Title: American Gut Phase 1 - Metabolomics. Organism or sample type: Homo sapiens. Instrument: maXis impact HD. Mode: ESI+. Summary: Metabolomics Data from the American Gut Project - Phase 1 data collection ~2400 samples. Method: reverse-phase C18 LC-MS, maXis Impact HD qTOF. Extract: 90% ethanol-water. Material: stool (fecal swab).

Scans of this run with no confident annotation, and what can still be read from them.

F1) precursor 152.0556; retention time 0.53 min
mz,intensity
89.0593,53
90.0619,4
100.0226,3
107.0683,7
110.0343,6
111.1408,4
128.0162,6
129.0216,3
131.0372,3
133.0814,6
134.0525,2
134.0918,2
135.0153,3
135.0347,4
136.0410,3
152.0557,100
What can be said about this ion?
Composition C5H6N5O+; not identified further.

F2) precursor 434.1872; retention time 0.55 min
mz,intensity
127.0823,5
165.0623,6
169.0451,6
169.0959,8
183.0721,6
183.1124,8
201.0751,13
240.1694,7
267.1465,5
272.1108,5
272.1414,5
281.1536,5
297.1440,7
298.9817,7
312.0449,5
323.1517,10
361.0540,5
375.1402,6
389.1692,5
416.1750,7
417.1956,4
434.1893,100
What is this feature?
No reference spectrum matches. Formula: undetermined. Precursor loses H2O to 416.1750.

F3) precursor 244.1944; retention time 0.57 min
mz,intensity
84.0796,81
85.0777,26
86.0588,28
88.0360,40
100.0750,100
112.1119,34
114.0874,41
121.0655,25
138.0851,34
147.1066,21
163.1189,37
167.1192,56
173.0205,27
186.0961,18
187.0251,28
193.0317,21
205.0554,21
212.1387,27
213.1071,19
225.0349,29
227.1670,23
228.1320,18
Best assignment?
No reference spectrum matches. Formula: undetermined. Precursor loses NH3 to 227.1670.
